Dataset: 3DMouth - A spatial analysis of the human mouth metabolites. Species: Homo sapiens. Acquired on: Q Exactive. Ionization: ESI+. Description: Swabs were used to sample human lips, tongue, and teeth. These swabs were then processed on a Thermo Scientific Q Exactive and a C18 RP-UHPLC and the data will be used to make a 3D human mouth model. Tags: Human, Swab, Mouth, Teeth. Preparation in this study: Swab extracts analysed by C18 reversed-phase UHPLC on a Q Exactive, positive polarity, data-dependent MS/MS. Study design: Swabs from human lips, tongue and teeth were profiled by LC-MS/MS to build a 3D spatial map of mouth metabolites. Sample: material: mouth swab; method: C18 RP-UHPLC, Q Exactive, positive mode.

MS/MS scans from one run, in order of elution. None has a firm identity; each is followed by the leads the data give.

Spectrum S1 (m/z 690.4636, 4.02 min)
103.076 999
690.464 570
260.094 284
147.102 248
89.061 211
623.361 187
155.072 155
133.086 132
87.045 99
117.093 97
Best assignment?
Tentative composition C32H68NO14+.
Peak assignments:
  87.045 C4H7O2+
  89.061 C4H9O2+
  103.076 C5H11O2+
  117.093 C6H13O2+
  133.086 C6H13O3+
  147.102 C7H15O3+
  260.094 C14H14NO4+
  690.464 C32H68NO14+ (precursor)

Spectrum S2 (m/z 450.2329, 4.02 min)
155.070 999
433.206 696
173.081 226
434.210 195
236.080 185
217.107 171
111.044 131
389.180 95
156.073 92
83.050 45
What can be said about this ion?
Likely 1,4,7,14,17,20-hexaoxacyclohexacosane-8,13,21,26-tetrone, O=C1CCCCC(=O)OCCOCCOC(=O)CCCCC(=O)OCCOCCO1 (C20H32O10, [M+NH4]+). Class: Carboxylic acids and derivatives.
Peak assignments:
  83.050 C5H7O+
  111.044 C6H7O2+
  173.081 C8H13O4+
  217.107 C10H17O5+
  389.180 C18H29O9+
  433.206 C20H33O10+
Possible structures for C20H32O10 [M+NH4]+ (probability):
  0.74 1,4,7,14,17,20-hexaoxacyclohexacosane-8,13,21,26-tetrone, O=C1CCCCC(=O)OCCOCCOC(=O)CCCCC(=O)OCCOCCO1
  0.26 none of these

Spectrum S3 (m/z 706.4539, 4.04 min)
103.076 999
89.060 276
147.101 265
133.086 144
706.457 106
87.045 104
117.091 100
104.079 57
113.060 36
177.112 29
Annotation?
Tentative composition C32H68NO15+.
Peak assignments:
  87.045 C4H7O2+
  89.060 C4H9O2+
  103.076 C5H11O2+
  117.091 C6H13O2+
  133.086 C6H13O3+
  147.101 C7H15O3+
  706.457 C32H68NO15+ (precursor)
Possible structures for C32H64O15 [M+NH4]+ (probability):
  0.30 C=CCOCCOCCOCCOCCOCCOCCOCCOCCOCCOCCOCCOCCOCCOCCOC
  0.03 COCCOCCOCCOCCOCCOCCOCCOCCOCCOCCOCCOCCOCCOC1CCCCO1 (in silico)
  0.03 C=C(C)OCCOCCOCCOCCOCCOCCOCCOCCOCCOCCOCCOCCOCCOCCOC (in silico)
  0.64 none of these

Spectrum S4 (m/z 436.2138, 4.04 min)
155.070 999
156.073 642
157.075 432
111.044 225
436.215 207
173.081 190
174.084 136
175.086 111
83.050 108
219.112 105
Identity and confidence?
Reads as magnesium adduct ion (MgC16H34N3O9+).

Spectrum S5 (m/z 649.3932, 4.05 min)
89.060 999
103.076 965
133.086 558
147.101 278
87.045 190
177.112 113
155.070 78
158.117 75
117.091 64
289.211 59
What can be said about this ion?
By mass alone: 89.060 C4H9O2+, 87.045 C4H7O2+. Often a marker: 89.060 (polyethylene glycol unit); isomers are possible. No formula scored well. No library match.

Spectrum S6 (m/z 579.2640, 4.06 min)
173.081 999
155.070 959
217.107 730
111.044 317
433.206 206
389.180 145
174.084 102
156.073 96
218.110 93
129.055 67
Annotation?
C26H43O14+; most likely C26H42O14 as [M+H]+. No structure assigned.
Peak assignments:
  111.044 C6H7O2+
  129.055 C6H9O3+
  173.081 C8H13O4+
  217.107 C10H17O5+
  389.180 C18H29O9+
  433.206 C20H33O10+
Possible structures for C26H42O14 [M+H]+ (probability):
  0.18 O=C(O)CCCCC(=O)OCCOCCOC(=O)CCCCC(=O)OCCOCCOC(=O)CCCCC(=O)O (in silico)
  0.82 none of these

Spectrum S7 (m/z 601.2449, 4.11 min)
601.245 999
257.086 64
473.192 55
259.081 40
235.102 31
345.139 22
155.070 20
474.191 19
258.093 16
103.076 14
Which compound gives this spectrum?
C26H42NaO14+; most likely C26H42O14 as [M+Na]+. No structure assigned. Class: Carboxylic acids and derivatives. This ion alone may not settle the call.
Peak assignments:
  103.076 C5H11O2+
  257.086 C8H17O9+
  345.139 C12H25O11+
  474.191 C25H30O9+•
  601.245 C26H42NaO14+ (precursor)

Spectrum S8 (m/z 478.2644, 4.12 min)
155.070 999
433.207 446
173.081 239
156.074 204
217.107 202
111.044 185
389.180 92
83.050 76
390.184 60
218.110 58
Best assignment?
C22H40NO10+; most likely C22H36O10 as [M+NH4]+. No structure assigned. A better scan would help confirm this.
Peak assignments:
  83.050 C5H7O+
  111.044 C6H7O2+
  173.081 C8H13O4+
  217.107 C10H17O5+
  389.180 C18H29O9+
  433.207 C20H33O10+

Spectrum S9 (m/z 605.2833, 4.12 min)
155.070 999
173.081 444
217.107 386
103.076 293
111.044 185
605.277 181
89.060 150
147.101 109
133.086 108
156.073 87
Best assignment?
Tentative composition C28H45O14+. A better scan would help confirm this.
Peak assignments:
  89.060 C4H9O2+
  103.076 C5H11O2+
  111.044 C6H7O2+
  133.086 C6H13O3+
  147.101 C7H15O3+
  173.081 C8H13O4+
  217.107 C10H17O5+
  605.277 C28H45O14+ (precursor)

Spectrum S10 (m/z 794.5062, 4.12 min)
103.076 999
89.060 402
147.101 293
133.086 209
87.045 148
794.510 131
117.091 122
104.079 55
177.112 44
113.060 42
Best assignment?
Tentative composition C36H76NO17+.
Peak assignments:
  87.045 C4H7O2+
  89.060 C4H9O2+
  103.076 C5H11O2+
  113.060 C6H9O2+
  117.091 C6H13O2+
  133.086 C6H13O3+
  147.101 C7H15O3+
  177.112 C8H17O4+
  794.510 C36H76NO17+ (precursor)
Possible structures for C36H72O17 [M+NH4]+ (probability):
  0.39 C=CCOCCOCCOCCOCCOCCOCCOCCOCCOCCOCCOCCOCCOCCOCCOCCOCCOC
  0.06 C=COCCCOCCOCCOCCOCCOCCOCCOCCOCCOCCOCCOCCOCCOCCOCCOCCOC
  0.55 none of these

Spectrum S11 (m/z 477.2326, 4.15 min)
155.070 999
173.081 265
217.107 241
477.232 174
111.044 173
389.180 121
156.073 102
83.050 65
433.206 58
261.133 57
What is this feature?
C22H37O11+; most likely C22H36O11 as [M+H]+. No structure assigned.
Peak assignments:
  83.050 C5H7O+
  111.044 C6H7O2+
  173.081 C8H13O4+
  217.107 C10H17O5+
  261.133 C12H21O6+
  389.180 C18H29O9+
  433.206 C20H33O10+
  477.232 C22H37O11+ (precursor)
Possible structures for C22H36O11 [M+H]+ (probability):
  0.20 O=C1CCCCC(=O)OCCOCCOC(=O)CCCCC(=O)OCCOCCOCCO1 (in silico)
  0.80 none of these

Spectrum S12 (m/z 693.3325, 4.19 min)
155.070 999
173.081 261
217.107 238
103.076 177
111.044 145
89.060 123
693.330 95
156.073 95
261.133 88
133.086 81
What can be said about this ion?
C32H53O16+; most likely C32H52O16 as [M+H]+. No structure assigned.
Peak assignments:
  89.060 C4H9O2+
  103.076 C5H11O2+
  111.044 C6H7O2+
  133.086 C6H13O3+
  173.081 C8H13O4+
  217.107 C10H17O5+
  261.133 C12H21O6+
  693.330 C32H53O16+ (precursor)

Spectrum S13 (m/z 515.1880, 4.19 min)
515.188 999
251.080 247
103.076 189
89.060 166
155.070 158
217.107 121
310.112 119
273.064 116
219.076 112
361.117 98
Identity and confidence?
C22H36KO11+; most likely C22H36O11 as [M+K]+. No structure assigned. Class: Carboxylic acids and derivatives. This ion alone may not settle the call.
Peak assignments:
  89.060 C4H9O2+
  103.076 C5H11O2+
  217.107 C10H17O5+
  361.117 C15H21O10+
  515.188 C22H36KO11+ (precursor)

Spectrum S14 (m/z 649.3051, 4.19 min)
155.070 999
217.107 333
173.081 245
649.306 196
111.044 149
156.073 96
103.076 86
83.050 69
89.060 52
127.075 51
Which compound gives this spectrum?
Tentative composition C30H49O15+.
Peak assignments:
  83.050 C5H7O+
  89.060 C4H9O2+
  103.076 C5H11O2+
  111.044 C6H7O2+
  127.075 C7H11O2+
  173.081 C8H13O4+
  217.107 C10H17O5+
  649.306 C30H49O15+ (precursor)
Possible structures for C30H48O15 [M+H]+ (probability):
  0.22 O=C1CCCCC(=O)OCCOCCOC(=O)CCCCC(=O)OCCOCCOC(=O)CCCCC(=O)OCCOCCO1 (in silico)
  0.78 none of these

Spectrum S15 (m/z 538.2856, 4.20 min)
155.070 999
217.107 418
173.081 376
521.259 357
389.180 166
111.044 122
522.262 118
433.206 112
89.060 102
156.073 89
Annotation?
C24H44NO12+; most likely C24H40O12 as [M+NH4]+. No structure assigned. Class: Carboxylic acids and derivatives.
Peak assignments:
  89.060 C4H9O2+
  111.044 C6H7O2+
  173.081 C8H13O4+
  217.107 C10H17O5+
  389.180 C18H29O9+
  433.206 C20H33O10+
  521.259 C24H41O12+
